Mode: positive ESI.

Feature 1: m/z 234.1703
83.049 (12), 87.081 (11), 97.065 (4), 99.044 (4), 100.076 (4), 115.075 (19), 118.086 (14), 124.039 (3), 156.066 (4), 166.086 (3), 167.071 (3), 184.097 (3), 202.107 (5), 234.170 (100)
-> Best ion formula, uncertain: C11H24NO4+. Estimated probability 0.75. Retention time: 62 s.
Peak formulas, by exact mass: 234.170 precursor; 118.086 C5H12NO2+ (loss of C6H12O2); 115.075 C6H11O2+ (loss of C5H13NO2); 100.076 C5H10NO+ (loss of C6H14O3); 99.044 C5H7O2+ (loss of C6H17NO2); 97.065 C6H9O+ (loss of C5H15NO3); 87.081 C5H11O+ (loss of C6H13NO3); 83.049 C5H7O+ (loss of C6H17NO3)

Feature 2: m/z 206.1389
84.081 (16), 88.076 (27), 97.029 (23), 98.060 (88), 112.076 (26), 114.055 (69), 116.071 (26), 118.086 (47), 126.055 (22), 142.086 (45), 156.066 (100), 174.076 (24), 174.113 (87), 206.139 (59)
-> The ion is C9H20NO4+. Estimated probability 0.94. Retention time: 62 s.
Peak formulas, by exact mass: 206.139 precursor; 174.113 C8H16NO3+ (loss of CH4O); 142.086 C7H12NO2+ (loss of C2H8O2); 126.055 C6H8NO2+ (loss of C3H12O2); 118.086 C5H12NO2+ (loss of C4H8O2); 116.071 C5H10NO2+ (loss of C4H10O2); 112.076 C6H10NO+ (loss of C3H10O3); 98.060 C5H8NO+ (loss of C4H12O3); 97.029 C5H5O2+ (loss of C4H15NO2); 88.076 C4H10NO+ (loss of C5H10O3); 84.081 C5H10N+ (loss of C4H10O4)

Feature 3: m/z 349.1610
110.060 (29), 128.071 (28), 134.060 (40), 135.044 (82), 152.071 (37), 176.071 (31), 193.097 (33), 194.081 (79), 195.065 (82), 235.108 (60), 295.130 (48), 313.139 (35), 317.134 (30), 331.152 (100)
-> Likely formula C14H24N2O8 ([M+H]+, ion C14H25N2O8+). Estimated probability 0.91. Retention time: 63 s.
Peak formulas, by exact mass: 317.134 C13H21N2O7+ (loss of CH4O); 313.139 C14H21N2O6+ (loss of 2 H2O); 235.108 C12H15N2O3+ (loss of C2H10O5); 176.071 C10H10NO2+ (loss of C4H15NO6); 152.071 C8H10NO2+ (loss of C6H15NO6); 135.044 C8H7O2+; 134.060 C8H8NO+; 128.071 C6H10NO2+; 110.060 C6H8NO+

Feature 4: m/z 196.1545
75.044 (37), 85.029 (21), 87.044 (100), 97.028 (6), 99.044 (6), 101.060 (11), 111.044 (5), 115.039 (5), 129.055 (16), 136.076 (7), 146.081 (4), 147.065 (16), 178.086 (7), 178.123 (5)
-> Likely formula C8H18O4 ([M+NH4]+, ion C8H22NO4+). Estimated probability 0.85. Retention time: 64 s.
Peak formulas, by exact mass: 101.060 C5H9O2+ (loss of C3H13NO2); 99.044 C5H7O2+ (loss of C3H15NO2); 87.044 C4H7O2+ (loss of C4H15NO2); 85.029 C4H5O2+ (loss of C4H17NO2); 75.044 C3H7O2+ (loss of C5H15NO2)

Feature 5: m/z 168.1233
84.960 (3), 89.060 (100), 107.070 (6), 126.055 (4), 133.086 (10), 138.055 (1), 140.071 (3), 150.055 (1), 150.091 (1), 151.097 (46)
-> Likely Triethylene glycol, OCCOCCOCCO (C6H14O4, [M+NH4]+). Estimated probability 0.81. Retention time: 65 s.
Possible structures for C6H14O4 [M+NH4]+ (probability): Triethylene glycol, OCCOCCOCCO (0.81); none of these (0.19)
Peak formulas, by exact mass: 151.097 C6H15O4+ (loss of NH3); 133.086 C6H13O3+ (loss of H2O + NH3); 107.070 C4H11O3+ (loss of C2H7NO); 89.060 C4H9O2+ (loss of C2H9NO2)

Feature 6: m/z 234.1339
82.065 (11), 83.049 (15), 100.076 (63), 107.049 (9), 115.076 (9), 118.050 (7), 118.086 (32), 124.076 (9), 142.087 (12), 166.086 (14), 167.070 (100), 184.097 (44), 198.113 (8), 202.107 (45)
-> Likely formula C10H19NO5 ([M+H]+, ion C10H20NO5+). A better scan would help confirm this. Estimated probability 0.77. Retention time: 69 s.
Possible structures for C10H19NO5 [M+H]+ (probability): CC(O)C(NC(=O)CCCCCO)C(=O)O (in silico) (0.10); O=C(CCCCCCO)NC(CO)C(=O)O (in silico) (0.03); Hopantenic acid, CC(C)(CO)C(O)C(=O)NCCCC(=O)O (0.03); none of these (0.84)
Peak formulas, by exact mass: 202.107 C9H16NO4+ (loss of CH4O); 198.113 C10H16NO3+ (loss of 2 H2O); 184.097 C9H14NO3+ (loss of CH6O2); 167.070 C9H11O3+ (loss of CH9NO2); 166.086 C9H12NO2+ (loss of CH8O3); 142.087 C7H12NO2+ (loss of C3H8O3); 124.076 C7H10NO+ (loss of C3H10O4); 118.086 C5H12NO2+ (loss of C5H8O3); 118.050 C4H8NO3+ (loss of C6H12O2); 115.076 C6H11O2+ (loss of C4H9NO3); 107.049 C7H7O+ (loss of C3H13NO4); 100.076 C5H10NO+ (loss of C5H10O4); 83.049 C5H7O+ (loss of C5H13NO4); 82.065 C5H8N+ (loss of C5H12O5)

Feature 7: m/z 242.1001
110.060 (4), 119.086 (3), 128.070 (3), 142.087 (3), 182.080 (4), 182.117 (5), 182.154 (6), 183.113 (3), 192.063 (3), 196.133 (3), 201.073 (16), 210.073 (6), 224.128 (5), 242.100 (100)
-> Best ion formula, uncertain: C9H17NNaO5+. Estimated probability 0.54. Retention time: 69 s.
Peak formulas, by exact mass: 242.100 precursor; 210.073 C8H13NNaO4+ (loss of CH4O); 201.073 C7H14NaO5+ (loss of C2H3N); 182.080 C9H12NO3+ (loss of H5NaO2); 142.087 C7H12NO2+ (loss of C2H5NaO3); 128.070 C6H10NO2+ (loss of C3H7NaO3); 119.086 C9H11+ (loss of H6NNaO5); 110.060 C6H8NO+ (loss of C3H9NaO4)

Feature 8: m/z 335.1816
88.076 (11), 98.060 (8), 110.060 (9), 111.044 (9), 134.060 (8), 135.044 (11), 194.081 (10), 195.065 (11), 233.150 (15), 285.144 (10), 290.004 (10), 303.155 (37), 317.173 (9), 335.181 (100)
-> Best ion formula, uncertain: C14H27N2O7+. This ion alone may not settle the call. Estimated probability 0.64. Retention time: 71 s.
Peak formulas, by exact mass: 335.181 precursor; 303.155 C13H23N2O6+ (loss of CH4O); 285.144 C13H21N2O5+ (loss of CH6O2); 233.150 C10H21N2O4+ (loss of C4H6O3); 135.044 C8H7O2+; 134.060 C8H8NO+; 111.044 C6H7O2+; 110.060 C6H8NO+; 98.060 C5H8NO+; 88.076 C4H10NO+

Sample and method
Source given for the study: environmental samples
Mass spectrometer: Q Exactive
Preparation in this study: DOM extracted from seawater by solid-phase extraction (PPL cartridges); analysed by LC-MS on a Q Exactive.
Sample metadata: method: Q Exactive LC-MS; material: coral reef seawater dissolved organic matter; extract: solid-phase extraction (PPL); setting: coral reef
Data set: DOM - Curacao Coral Reef
Keywords: DOM, Coral Reef, Curacao, non-targted Metabolomics
Repository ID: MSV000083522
